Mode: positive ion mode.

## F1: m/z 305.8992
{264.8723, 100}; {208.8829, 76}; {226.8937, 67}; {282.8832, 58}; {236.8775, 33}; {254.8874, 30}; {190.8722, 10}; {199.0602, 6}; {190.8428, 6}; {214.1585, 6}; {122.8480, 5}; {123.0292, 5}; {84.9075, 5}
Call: Reads as inorganic or metal-containing ion. Eluted at 13.8 min.

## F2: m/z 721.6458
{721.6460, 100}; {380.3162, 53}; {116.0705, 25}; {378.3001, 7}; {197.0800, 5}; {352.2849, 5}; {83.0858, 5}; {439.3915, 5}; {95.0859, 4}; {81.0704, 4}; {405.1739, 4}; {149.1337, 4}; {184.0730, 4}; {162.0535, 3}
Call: By mass alone: 116.0705 C5H10NO2+, 95.0859 C7H11+, 83.0858 C6H11+, 81.0704 C6H9+. Candidate ion formulas, none certain: C44H85N2O5+, score 0.41. Eluted at 9.3 min.

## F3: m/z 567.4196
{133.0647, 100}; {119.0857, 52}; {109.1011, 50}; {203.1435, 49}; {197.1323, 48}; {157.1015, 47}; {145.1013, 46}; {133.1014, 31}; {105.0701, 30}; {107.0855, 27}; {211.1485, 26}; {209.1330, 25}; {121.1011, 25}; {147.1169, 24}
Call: [M+H]+ of C40H54O2; a weak lead is 4'-hydroxyechinenone, CC(C=CC=C(C)C=CC1=C(C)C(=O)CCC1(C)C)=CC=CC=C(C)C=CC=C(C)C=CC1=C(C)C(O)CCC1(C)C or something close to it. Likely class: Prenol lipids. Eluted at 9.8 min.
Peak assignments: m/z 105.0701 C8H9+; m/z 107.0855 C8H11+; m/z 109.1011 C8H13+; m/z 119.0857 C9H11+; m/z 121.1011 C9H13+; m/z 133.0647 C9H9O+; m/z 133.1014 C10H13+; m/z 145.1013 C11H13+; m/z 147.1169 C11H15+; m/z 157.1015 C12H13+; m/z 197.1323 C15H17+; m/z 203.1435 C14H19O+; m/z 209.1330 C16H17+; m/z 211.1485 C16H19+
Possible structures for C40H54O2 [M+H]+ (probability): 3'-Hydroxyechinenone, CC(C=CC=C(C)C=CC1=C(C)CC(O)CC1(C)C)=CC=CC=C(C)C=CC=C(C)C=CC1=C(C)C(=O)CCC1(C)C 17%; 4'-hydroxyechinenone, CC(C=CC=C(C)C=CC1=C(C)C(=O)CCC1(C)C)=CC=CC=C(C)C=CC=C(C)C=CC1=C(C)C(O)CCC1(C)C 10%; CC(C=CC=C(C)C=CC1=C(C)C(=O)CCC1(C)C)=CC=CC=C(C)C=CC=C(C)C=CC1=C(C)CCC(O)C1(C)C 4%; other 69%

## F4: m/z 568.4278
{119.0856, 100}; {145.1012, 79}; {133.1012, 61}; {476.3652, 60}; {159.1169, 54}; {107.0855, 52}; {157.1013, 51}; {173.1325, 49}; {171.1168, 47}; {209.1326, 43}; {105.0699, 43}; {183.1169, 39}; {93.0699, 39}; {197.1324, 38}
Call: By mass alone: 173.1325 C13H17+, 171.1168 C13H15+, 159.1169 C12H15+, 157.1013 C12H13+, 145.1012 C11H13+, 133.1012 C10H13+, 119.0856 C9H11+, 107.0855 C8H11+, 105.0699 C8H9+, 93.0699 C7H9+. Candidate ion formulas, none certain: C36H59NO2P+, score 0.13. Eluted at 9.0 min.

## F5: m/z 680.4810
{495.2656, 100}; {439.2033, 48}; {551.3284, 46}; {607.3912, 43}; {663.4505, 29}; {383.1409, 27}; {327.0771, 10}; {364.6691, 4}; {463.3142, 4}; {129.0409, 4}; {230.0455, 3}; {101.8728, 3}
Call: Likely Tris(2,4-di-tert-butylphenyl)phosphate, CC(C)(C)c1ccc(OP(=O)(Oc2ccc(C(C)(C)C)cc2C(C)(C)C)Oc2ccc(C(C)(C)C)cc2C(C)(C)C)c(C(C)(C)C)c1 (C42H63O4P, [M+NH4]+). Likely class: Organic phosphoric acids and derivatives. Eluted at 11.9 min.
Peak assignments: m/z 327.0771 C18H16O4P+; m/z 383.1409 C22H24O4P+; m/z 439.2033 C26H32O4P+; m/z 495.2656 C30H40O4P+; m/z 551.3284 C34H48O4P+; m/z 607.3912 C38H56O4P+ loss of C4H11N; m/z 663.4505 C42H64O4P+ loss of NH3
Possible structures for C42H63O4P [M+NH4]+ (probability): Tris(2,4-di-tert-butylphenyl)phosphate, CC(C)(C)c1ccc(OP(=O)(Oc2ccc(C(C)(C)C)cc2C(C)(C)C)Oc2ccc(C(C)(C)C)cc2C(C)(C)C)c(C(C)(C)C)c1 84%; other 16%

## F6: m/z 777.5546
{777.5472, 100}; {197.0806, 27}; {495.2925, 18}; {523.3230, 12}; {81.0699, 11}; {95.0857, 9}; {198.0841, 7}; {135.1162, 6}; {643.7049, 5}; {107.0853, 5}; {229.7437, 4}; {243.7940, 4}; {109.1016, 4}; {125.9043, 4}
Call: By mass alone: 135.1162 C10H15+, 109.1016 C8H13+, 107.0853 C8H11+, 95.0857 C7H11+, 81.0699 C6H9+. Eluted at 11.1 min.

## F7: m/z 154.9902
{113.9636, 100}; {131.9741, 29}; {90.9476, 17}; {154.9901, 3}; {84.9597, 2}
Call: Reads as inorganic or metal-containing ion. Eluted at 13.8 min.

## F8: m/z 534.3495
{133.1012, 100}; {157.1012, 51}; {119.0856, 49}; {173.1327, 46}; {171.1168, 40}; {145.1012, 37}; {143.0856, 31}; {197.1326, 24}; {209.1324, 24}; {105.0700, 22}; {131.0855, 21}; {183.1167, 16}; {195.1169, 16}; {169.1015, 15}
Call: By mass alone: 173.1327 C13H17+, 171.1168 C13H15+, 169.1015 C13H13+, 157.1012 C12H13+, 145.1012 C11H13+, 143.0856 C11H11+, 133.1012 C10H13+, 131.0855 C10H11+, 119.0856 C9H11+, 105.0700 C8H9+. Candidate ion formulas, none certain: C35H49ClNO+, score 0.11. Eluted at 10.5 min.

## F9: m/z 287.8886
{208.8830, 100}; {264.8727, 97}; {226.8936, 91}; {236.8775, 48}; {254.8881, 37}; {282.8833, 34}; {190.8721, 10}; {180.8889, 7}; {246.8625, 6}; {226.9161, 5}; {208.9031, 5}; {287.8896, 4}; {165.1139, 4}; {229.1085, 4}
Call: Reads as inorganic or metal-containing ion. Eluted at 13.8 min.

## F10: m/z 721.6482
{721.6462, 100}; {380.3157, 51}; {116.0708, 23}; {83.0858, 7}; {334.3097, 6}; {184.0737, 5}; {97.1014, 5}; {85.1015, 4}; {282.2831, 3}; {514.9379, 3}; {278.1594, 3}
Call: By mass alone: 116.0708 C5H10NO2+, 97.1014 C7H13+, 85.1015 C6H13+, 83.0858 C6H11+. Candidate ion formulas, none certain: C44H85N2O5+, score 0.11. Eluted at 9.3 min.

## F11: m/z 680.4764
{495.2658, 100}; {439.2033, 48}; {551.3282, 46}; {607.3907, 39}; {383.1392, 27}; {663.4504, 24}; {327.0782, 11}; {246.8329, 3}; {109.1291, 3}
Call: Likely Tris(2,4-di-tert-butylphenyl)phosphate, CC(C)(C)c1ccc(OP(=O)(Oc2ccc(C(C)(C)C)cc2C(C)(C)C)Oc2ccc(C(C)(C)C)cc2C(C)(C)C)c(C(C)(C)C)c1 (C42H63O4P, [M+NH4]+). Likely class: Organic phosphoric acids and derivatives. Eluted at 11.7 min.
Peak assignments: m/z 327.0782 C18H16O4P+; m/z 383.1392 C22H24O4P+; m/z 439.2033 C26H32O4P+; m/z 495.2658 C30H40O4P+; m/z 551.3282 C34H48O4P+; m/z 607.3907 C38H56O4P+ loss of C4H11N; m/z 663.4504 C42H64O4P+ loss of NH3
Possible structures for C42H63O4P [M+NH4]+ (probability): Tris(2,4-di-tert-butylphenyl)phosphate, CC(C)(C)c1ccc(OP(=O)(Oc2ccc(C(C)(C)C)cc2C(C)(C)C)Oc2ccc(C(C)(C)C)cc2C(C)(C)C)c(C(C)(C)C)c1 84%; other 16%

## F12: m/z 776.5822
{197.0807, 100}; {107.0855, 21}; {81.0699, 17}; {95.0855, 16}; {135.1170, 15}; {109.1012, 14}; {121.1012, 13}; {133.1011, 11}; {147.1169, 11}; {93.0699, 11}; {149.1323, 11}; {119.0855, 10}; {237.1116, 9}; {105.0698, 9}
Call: By mass alone: 149.1323 C11H17+, 147.1169 C11H15+, 135.1170 C10H15+, 133.1011 C10H13+, 121.1012 C9H13+, 119.0855 C9H11+, 109.1012 C8H13+, 107.0855 C8H11+, 105.0698 C8H9+, 95.0855 C7H11+, 93.0699 C7H9+, 81.0699 C6H9+. Eluted at 11.0 min.

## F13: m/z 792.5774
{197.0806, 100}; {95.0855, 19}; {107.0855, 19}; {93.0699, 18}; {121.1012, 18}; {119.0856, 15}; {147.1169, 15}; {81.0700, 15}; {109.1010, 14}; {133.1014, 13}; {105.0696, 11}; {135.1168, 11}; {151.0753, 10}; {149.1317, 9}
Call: By mass alone: 149.1317 C11H17+, 147.1169 C11H15+, 135.1168 C10H15+, 133.1014 C10H13+, 121.1012 C9H13+, 119.0856 C9H11+, 109.1010 C8H13+, 107.0855 C8H11+, 105.0696 C8H9+, 95.0855 C7H11+, 93.0699 C7H9+, 81.0700 C6H9+. Eluted at 10.2 min.

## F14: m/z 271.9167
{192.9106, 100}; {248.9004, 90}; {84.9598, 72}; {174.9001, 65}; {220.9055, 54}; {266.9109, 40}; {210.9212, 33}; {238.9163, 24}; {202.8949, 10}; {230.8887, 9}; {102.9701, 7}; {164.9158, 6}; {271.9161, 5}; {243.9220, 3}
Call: Reads as inorganic or metal-containing ion. Eluted at 13.8 min.

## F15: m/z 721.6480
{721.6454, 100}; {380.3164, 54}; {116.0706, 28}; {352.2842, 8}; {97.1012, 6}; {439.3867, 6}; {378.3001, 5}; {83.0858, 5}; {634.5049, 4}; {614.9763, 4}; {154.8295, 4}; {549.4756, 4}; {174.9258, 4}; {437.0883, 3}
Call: By mass alone: 116.0706 C5H10NO2+, 97.1012 C7H13+, 83.0858 C6H11+. Eluted at 9.4 min.

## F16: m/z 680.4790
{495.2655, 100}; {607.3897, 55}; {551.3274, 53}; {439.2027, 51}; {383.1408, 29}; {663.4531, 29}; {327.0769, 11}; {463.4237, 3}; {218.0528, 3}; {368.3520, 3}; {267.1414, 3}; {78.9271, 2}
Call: Likely Tris(2,4-di-tert-butylphenyl)phosphate, CC(C)(C)c1ccc(OP(=O)(Oc2ccc(C(C)(C)C)cc2C(C)(C)C)Oc2ccc(C(C)(C)C)cc2C(C)(C)C)c(C(C)(C)C)c1 (C42H63O4P, [M+NH4]+). Likely class: Organic phosphoric acids and derivatives. Eluted at 11.7 min.
Peak assignments: m/z 327.0769 C18H16O4P+; m/z 383.1408 C22H24O4P+; m/z 439.2027 C26H32O4P+; m/z 495.2655 C30H40O4P+; m/z 551.3274 C34H48O4P+; m/z 607.3897 C38H56O4P+ loss of C4H11N; m/z 663.4531 C42H64O4P+ loss of NH3
Possible structures for C42H63O4P [M+NH4]+ (probability): Tris(2,4-di-tert-butylphenyl)phosphate, CC(C)(C)c1ccc(OP(=O)(Oc2ccc(C(C)(C)C)cc2C(C)(C)C)Oc2ccc(C(C)(C)C)cc2C(C)(C)C)c(C(C)(C)C)c1 84%; other 16%

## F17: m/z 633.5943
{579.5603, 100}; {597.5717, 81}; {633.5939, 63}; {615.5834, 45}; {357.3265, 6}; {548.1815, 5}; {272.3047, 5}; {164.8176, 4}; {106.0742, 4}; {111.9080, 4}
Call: Best ion formula, uncertain: C40H77N2O3+. Eluted at 11.6 min.
Peak assignments: m/z 579.5603 C40H71N2+ loss of 3 H2O; m/z 597.5717 C40H73N2O+ loss of 2 H2O; m/z 615.5834 C40H75N2O2+ loss of H2O; m/z 633.5939 precursor

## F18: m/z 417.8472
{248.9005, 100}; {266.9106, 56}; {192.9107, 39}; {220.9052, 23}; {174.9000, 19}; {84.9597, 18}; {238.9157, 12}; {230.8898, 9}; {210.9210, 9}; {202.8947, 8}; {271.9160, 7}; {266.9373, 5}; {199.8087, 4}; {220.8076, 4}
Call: Reads as inorganic or metal-containing ion. Eluted at 13.8 min.

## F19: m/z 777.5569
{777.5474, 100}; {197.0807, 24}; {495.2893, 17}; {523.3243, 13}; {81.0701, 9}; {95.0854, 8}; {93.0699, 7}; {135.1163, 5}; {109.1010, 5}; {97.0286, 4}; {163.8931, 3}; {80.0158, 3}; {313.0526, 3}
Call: By mass alone: 135.1163 C10H15+, 109.1010 C8H13+, 97.0286 C5H5O2+, 95.0854 C7H11+, 93.0699 C7H9+, 81.0701 C6H9+. Eluted at 11.1 min.

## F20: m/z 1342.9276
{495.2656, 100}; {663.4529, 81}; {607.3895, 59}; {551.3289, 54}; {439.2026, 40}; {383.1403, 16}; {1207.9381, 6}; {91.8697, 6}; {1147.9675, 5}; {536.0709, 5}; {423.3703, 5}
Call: The ion is C84H130NO8P2+. This ion alone may not settle the call. Some main peaks are unassigned, so the spectrum may be mixed. Eluted at 11.9 min.

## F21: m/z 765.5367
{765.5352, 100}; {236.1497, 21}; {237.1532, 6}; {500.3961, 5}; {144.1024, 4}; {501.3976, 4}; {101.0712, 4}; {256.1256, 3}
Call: By mass alone: 144.1024 C7H14NO2+, 101.0712 C4H9N2O+. Eluted at 12.3 min.

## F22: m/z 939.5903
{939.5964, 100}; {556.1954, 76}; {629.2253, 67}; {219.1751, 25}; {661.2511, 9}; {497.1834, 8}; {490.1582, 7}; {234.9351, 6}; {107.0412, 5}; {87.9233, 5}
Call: Best ion formula, uncertain: C56H84NaO10+. This ion alone may not settle the call. Some main peaks are unassigned, so the spectrum may be mixed. Eluted at 9.8 min.

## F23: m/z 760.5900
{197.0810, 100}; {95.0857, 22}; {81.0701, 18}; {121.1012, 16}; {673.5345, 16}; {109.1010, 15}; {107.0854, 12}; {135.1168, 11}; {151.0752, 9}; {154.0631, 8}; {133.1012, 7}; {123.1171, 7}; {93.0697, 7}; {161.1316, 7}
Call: By mass alone: 135.1168 C10H15+, 133.1012 C10H13+, 123.1171 C9H15+, 121.1012 C9H13+, 109.1010 C8H13+, 107.0854 C8H11+, 95.0857 C7H11+, 93.0697 C7H9+, 81.0701 C6H9+. Eluted at 12.4 min.

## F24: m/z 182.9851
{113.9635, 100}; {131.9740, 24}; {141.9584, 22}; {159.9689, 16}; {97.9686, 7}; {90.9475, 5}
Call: Reads as inorganic or metal-containing ion. Eluted at 13.8 min.

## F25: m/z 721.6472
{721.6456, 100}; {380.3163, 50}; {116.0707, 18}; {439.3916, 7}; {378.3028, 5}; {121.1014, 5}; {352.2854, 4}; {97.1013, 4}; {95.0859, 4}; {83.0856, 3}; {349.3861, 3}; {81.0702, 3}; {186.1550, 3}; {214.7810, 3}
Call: By mass alone: 121.1014 C9H13+, 116.0707 C5H10NO2+, 97.1013 C7H13+, 95.0859 C7H11+, 83.0856 C6H11+, 81.0702 C6H9+. Candidate ion formulas, none certain: C44H85N2O5+, score 0.24. Eluted at 9.2 min.

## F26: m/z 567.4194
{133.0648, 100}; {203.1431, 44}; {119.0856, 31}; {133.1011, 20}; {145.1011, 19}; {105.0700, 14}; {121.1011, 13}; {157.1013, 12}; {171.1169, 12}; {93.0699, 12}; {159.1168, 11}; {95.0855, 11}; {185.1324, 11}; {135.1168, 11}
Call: [M+H]+ of C40H54O2; a weak lead is 4'-hydroxyechinenone, CC(C=CC=C(C)C=CC1=C(C)C(=O)CCC1(C)C)=CC=CC=C(C)C=CC=C(C)C=CC1=C(C)C(O)CCC1(C)C or something close to it. Likely class: Prenol lipids. Eluted at 9.5 min.
Peak assignments: m/z 93.0699 C7H9+; m/z 95.0855 C7H11+; m/z 105.0700 C8H9+; m/z 119.0856 C9H11+; m/z 121.1011 C9H13+; m/z 133.0648 C9H9O+; m/z 133.1011 C10H13+; m/z 135.1168 C10H15+; m/z 145.1011 C11H13+; m/z 157.1013 C12H13+; m/z 159.1168 C12H15+; m/z 171.1169 C13H15+; m/z 185.1324 C14H17+; m/z 203.1431 C14H19O+
Possible structures for C40H54O2 [M+H]+ (probability): 3'-Hydroxyechinenone, CC(C=CC=C(C)C=CC1=C(C)CC(O)CC1(C)C)=CC=CC=C(C)C=CC=C(C)C=CC1=C(C)C(=O)CCC1(C)C 17%; 4'-hydroxyechinenone, CC(C=CC=C(C)C=CC1=C(C)C(=O)CCC1(C)C)=CC=CC=C(C)C=CC=C(C)C=CC1=C(C)C(O)CCC1(C)C 10%; CC(C=CC=C(C)C=CC1=C(C)C(=O)CCC1(C)C)=CC=CC=C(C)C=CC=C(C)C=CC1=C(C)CCC(O)C1(C)C 4%; other 69%

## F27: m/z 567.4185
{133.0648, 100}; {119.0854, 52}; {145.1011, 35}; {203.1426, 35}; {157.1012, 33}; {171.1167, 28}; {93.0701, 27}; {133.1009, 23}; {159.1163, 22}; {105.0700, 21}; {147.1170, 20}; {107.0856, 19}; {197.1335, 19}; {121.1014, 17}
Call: [M+H]+ of C40H54O2; a weak lead is 4'-hydroxyechinenone, CC(C=CC=C(C)C=CC1=C(C)C(=O)CCC1(C)C)=CC=CC=C(C)C=CC=C(C)C=CC1=C(C)C(O)CCC1(C)C or something close to it. Eluted at 9.7 min.
Peak assignments: m/z 93.0701 C7H9+; m/z 105.0700 C8H9+; m/z 107.0856 C8H11+; m/z 119.0854 C9H11+; m/z 121.1014 C9H13+; m/z 133.0648 C9H9O+; m/z 133.1009 C10H13+; m/z 145.1011 C11H13+; m/z 147.1170 C11H15+; m/z 157.1012 C12H13+; m/z 159.1163 C12H15+; m/z 171.1167 C13H15+; m/z 197.1335 C15H17+; m/z 203.1426 C14H19O+
Possible structures for C40H54O2 [M+H]+ (probability): 3'-Hydroxyechinenone, CC(C=CC=C(C)C=CC1=C(C)CC(O)CC1(C)C)=CC=CC=C(C)C=CC=C(C)C=CC1=C(C)C(=O)CCC1(C)C 17%; 4'-hydroxyechinenone, CC(C=CC=C(C)C=CC1=C(C)C(=O)CCC1(C)C)=CC=CC=C(C)C=CC=C(C)C=CC1=C(C)C(O)CCC1(C)C 10%; CC(C=CC=C(C)C=CC1=C(C)C(=O)CCC1(C)C)=CC=CC=C(C)C=CC=C(C)C=CC1=C(C)CCC(O)C1(C)C 4%; other 69%

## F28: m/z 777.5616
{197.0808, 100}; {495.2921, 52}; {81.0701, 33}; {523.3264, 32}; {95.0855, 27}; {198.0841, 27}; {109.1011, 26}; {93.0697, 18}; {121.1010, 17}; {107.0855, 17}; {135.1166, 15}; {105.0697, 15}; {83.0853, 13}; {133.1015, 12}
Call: By mass alone: 135.1166 C10H15+, 133.1015 C10H13+, 121.1010 C9H13+, 109.1011 C8H13+, 107.0855 C8H11+, 105.0697 C8H9+, 95.0855 C7H11+, 93.0697 C7H9+, 83.0853 C6H11+, 81.0701 C6H9+. Eluted at 11.1 min.

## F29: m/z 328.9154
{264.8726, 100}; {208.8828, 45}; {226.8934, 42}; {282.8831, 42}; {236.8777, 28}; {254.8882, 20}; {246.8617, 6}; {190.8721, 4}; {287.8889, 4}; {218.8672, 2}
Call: Reads as inorganic or metal-containing ion. Eluted at 13.9 min.

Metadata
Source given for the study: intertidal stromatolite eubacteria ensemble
MS platform: Q Exactive
Preparation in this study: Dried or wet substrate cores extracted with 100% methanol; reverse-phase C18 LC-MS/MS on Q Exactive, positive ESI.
Time: day 2
Extract: methanol (100%)
Material: stromatolite substrate core
Method: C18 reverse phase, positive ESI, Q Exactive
Core depth: 2-3cm
Setting: Middle of pool
Dataset: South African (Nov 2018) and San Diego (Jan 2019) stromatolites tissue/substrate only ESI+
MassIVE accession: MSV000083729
